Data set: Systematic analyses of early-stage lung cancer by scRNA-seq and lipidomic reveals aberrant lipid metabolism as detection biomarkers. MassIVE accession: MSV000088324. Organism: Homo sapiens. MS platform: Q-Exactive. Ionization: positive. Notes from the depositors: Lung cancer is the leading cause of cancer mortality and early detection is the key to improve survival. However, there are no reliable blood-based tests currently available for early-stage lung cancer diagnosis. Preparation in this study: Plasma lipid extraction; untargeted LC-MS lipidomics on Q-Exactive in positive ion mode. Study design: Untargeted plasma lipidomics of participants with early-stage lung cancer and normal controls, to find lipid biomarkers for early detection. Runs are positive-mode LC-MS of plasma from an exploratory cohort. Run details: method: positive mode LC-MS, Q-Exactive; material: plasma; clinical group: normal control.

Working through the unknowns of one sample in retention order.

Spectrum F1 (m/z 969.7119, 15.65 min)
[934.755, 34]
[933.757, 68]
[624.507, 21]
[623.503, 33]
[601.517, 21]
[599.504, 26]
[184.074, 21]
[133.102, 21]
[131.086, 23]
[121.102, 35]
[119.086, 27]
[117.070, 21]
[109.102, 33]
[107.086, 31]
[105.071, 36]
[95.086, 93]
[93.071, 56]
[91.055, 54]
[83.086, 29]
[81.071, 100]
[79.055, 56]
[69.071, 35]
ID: By mass alone: 131.086 C10H11+, 121.102 C9H13+, 119.086 C9H11+, 117.070 C9H9+, 109.102 C8H13+, 107.086 C8H11+, 105.071 C8H9+, 95.086 C7H11+, 93.071 C7H9+, 91.055 C7H7+, 83.086 C6H11+, 81.071 C6H9+, 79.055 C6H7+, 69.071 C5H9+. Often a marker: 91.055 (benzyl or tropylium); isomers are possible. No confident formula. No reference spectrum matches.

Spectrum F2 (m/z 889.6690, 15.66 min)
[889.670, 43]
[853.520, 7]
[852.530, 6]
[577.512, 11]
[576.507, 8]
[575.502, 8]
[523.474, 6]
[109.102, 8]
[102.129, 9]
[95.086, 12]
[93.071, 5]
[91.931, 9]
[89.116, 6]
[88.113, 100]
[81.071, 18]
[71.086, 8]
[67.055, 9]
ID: Ion formula C55H94KO6+; adduct and structure open. This ion alone may not settle the call. Some main peaks are unassigned, so the spectrum may be mixed.

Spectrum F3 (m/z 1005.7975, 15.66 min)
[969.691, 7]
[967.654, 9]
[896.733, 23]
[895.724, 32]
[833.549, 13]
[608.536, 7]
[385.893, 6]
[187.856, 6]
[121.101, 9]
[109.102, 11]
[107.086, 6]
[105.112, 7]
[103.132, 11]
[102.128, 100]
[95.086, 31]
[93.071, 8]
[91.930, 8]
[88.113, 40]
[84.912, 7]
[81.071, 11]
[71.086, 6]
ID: Best ion formula, uncertain: C65H106NaO6+. This ion alone may not settle the call.

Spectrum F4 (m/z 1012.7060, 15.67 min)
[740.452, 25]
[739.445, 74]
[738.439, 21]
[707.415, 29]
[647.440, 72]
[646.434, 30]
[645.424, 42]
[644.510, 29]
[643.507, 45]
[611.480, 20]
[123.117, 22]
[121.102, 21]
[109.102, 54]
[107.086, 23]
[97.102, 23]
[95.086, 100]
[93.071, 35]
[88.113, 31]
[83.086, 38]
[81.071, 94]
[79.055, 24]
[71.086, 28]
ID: By mass alone: 123.117 C9H15+, 109.102 C8H13+, 107.086 C8H11+, 97.102 C7H13+, 95.086 C7H11+, 93.071 C7H9+, 88.113 C5H14N+, 83.086 C6H11+, 81.071 C6H9+, 79.055 C6H7+, 71.086 C5H11+. No confident formula. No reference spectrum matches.

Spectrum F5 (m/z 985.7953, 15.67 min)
[950.723, 17]
[949.722, 30]
[914.754, 43]
[913.747, 88] C59H97N2O5+ (C4H8O lost)
[899.725, 16]
[713.427, 17]
[712.480, 17]
[711.476, 33]
[658.513, 20] C40H68NO6+
[657.507, 38]
[552.511, 24]
[551.505, 38] C35H67O4+
[363.251, 53] C17H35N2O6+
[109.102, 34] C8H13+
[95.086, 69] C7H11+
[93.071, 18] C7H9+
[88.113, 100] C5H14N+
[85.102, 30] C6H13+
[83.086, 26] C6H11+
[81.071, 51] C6H9+
[71.086, 28] C5H11+
[69.071, 27] C5H9+
ID: Best ion formula, uncertain: C63H105N2O6+. This ion alone may not settle the call. Confidence 0.88.

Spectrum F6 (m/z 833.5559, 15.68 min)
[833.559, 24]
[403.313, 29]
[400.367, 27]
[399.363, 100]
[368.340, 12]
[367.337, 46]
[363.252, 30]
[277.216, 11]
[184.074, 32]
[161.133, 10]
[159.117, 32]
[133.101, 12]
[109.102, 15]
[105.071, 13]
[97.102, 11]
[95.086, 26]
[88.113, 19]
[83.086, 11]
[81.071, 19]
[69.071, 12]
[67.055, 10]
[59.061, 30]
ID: By mass alone: 109.102 C8H13+, 105.071 C8H9+, 97.102 C7H13+, 95.086 C7H11+, 88.113 C5H14N+, 83.086 C6H11+, 81.071 C6H9+, 69.071 C5H9+, 67.055 C5H7+, 59.061 C2H7N2+. No confident formula. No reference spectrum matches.

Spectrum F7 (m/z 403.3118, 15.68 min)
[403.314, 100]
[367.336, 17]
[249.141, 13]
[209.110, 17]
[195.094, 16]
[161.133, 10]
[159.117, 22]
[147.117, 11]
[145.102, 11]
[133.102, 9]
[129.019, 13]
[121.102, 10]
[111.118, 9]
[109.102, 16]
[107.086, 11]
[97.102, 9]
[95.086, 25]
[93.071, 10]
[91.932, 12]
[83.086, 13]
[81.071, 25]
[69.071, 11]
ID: Precursor loses HCl to 367.336. By mass alone: 145.102 C11H13+, 133.102 C10H13+, 121.102 C9H13+, 111.118 C8H15+, 109.102 C8H13+, 107.086 C8H11+, 97.102 C7H13+, 95.086 C7H11+, 93.071 C7H9+, 83.086 C6H11+, 81.071 C6H9+, 69.071 C5H9+. Ranked ion formulas (unconfirmed): C28H39N2+, score 0.22. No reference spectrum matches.

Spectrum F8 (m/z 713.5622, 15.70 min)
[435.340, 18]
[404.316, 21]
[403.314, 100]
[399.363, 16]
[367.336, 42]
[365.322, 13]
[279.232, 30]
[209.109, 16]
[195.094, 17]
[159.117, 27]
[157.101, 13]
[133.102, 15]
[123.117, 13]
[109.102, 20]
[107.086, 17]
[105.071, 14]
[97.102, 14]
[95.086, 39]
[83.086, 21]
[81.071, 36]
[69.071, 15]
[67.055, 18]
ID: By mass alone: 123.117 C9H15+, 109.102 C8H13+, 107.086 C8H11+, 105.071 C8H9+, 97.102 C7H13+, 95.086 C7H11+, 83.086 C6H11+, 81.071 C6H9+, 69.071 C5H9+, 67.055 C5H7+. No confident formula. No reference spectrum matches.

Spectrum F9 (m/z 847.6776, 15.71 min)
[847.680, 100] C53H92NaO6+ (precursor)
[403.314, 2]
[184.075, 5]
[123.118, 2] C9H15+
[121.102, 6] C9H13+
[109.102, 7] C8H13+
[107.086, 5] C8H11+
[102.128, 5]
[97.102, 2] C7H13+
[95.086, 16] C7H11+
[93.071, 8] C7H9+
[91.931, 9]
[91.055, 5] C7H7+
[88.113, 7]
[85.102, 4] C6H13+
[83.086, 4] C6H11+
[81.071, 19] C6H9+
[79.055, 6] C6H7+
[71.087, 5] C5H11+
[69.071, 7] C5H9+
[67.055, 12] C5H7+
[59.061, 15]
ID: Best ion formula, uncertain: C53H92NaO6+.

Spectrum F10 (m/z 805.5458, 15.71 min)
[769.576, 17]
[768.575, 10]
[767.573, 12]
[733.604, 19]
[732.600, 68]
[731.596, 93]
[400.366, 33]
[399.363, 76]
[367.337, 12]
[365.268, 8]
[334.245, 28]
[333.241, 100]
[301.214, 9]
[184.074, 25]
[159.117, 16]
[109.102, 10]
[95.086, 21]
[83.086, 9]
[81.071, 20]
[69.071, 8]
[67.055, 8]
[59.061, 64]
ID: Precursor loses HCl to 769.576. By mass alone: 109.102 C8H13+, 95.086 C7H11+, 83.086 C6H11+, 81.071 C6H9+, 69.071 C5H9+, 67.055 C5H7+, 59.061 C2H7N2+. No confident formula. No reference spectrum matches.

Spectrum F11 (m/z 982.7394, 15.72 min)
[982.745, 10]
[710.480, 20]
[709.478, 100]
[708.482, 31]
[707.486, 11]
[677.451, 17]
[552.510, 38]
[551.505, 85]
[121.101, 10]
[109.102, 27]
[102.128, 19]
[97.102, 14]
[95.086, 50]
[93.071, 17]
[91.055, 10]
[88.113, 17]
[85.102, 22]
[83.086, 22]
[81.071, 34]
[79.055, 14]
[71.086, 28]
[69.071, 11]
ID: By mass alone: 109.102 C8H13+, 102.128 C6H16N+, 97.102 C7H13+, 95.086 C7H11+, 93.071 C7H9+, 91.055 C7H7+, 88.113 C5H14N+, 85.102 C6H13+, 83.086 C6H11+, 81.071 C6H9+, 79.055 C6H7+, 71.086 C5H11+, 69.071 C5H9+. No confident formula. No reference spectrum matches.

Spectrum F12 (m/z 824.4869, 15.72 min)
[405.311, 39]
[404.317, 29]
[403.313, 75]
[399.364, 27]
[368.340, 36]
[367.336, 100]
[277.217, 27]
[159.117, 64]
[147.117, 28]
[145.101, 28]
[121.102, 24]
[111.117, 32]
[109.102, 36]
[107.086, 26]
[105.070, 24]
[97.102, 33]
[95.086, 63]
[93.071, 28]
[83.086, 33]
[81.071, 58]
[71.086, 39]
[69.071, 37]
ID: By mass alone: 121.102 C9H13+, 111.117 C8H15+, 109.102 C8H13+, 107.086 C8H11+, 105.070 C8H9+, 97.102 C7H13+, 95.086 C7H11+, 93.071 C7H9+, 83.086 C6H11+, 81.071 C6H9+, 71.086 C5H11+, 69.071 C5H9+. No confident formula. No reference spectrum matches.

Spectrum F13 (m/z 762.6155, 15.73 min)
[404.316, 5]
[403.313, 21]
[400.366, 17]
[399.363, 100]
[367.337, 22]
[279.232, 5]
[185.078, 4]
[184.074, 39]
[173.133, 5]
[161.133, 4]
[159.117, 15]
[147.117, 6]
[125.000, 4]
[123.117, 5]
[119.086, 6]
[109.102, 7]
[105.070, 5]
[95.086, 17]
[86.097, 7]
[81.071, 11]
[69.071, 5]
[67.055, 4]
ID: By mass alone: 123.117 C9H15+, 109.102 C8H13+, 95.086 C7H11+, 86.097 C5H12N+, 81.071 C6H9+, 69.071 C5H9+. No confident formula. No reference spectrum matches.

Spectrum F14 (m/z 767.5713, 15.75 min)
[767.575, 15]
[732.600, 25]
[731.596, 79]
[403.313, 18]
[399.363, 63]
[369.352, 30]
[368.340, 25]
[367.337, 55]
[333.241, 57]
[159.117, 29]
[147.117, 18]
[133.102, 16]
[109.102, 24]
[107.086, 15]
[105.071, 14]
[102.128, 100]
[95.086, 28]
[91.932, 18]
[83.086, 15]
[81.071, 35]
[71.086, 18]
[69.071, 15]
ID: Precursor loses HCl to 731.596. By mass alone: 133.102 C10H13+, 109.102 C8H13+, 107.086 C8H11+, 105.071 C8H9+, 102.128 C6H16N+, 95.086 C7H11+, 83.086 C6H11+, 81.071 C6H9+, 71.086 C5H11+, 69.071 C5H9+. No confident formula. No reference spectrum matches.

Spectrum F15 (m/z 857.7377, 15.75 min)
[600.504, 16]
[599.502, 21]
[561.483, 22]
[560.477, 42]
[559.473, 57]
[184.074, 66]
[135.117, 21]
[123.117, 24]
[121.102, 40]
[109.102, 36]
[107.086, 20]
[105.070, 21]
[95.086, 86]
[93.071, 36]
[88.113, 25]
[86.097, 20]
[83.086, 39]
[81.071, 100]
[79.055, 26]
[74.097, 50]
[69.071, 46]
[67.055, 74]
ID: By mass alone: 109.102 C8H13+, 107.086 C8H11+, 105.070 C8H9+, 95.086 C7H11+, 93.071 C7H9+, 88.113 C5H14N+, 86.097 C5H12N+, 83.086 C6H11+, 81.071 C6H9+, 79.055 C6H7+, 74.097 C4H12N+, 69.071 C5H9+, 67.055 C5H7+. No confident formula. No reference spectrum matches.
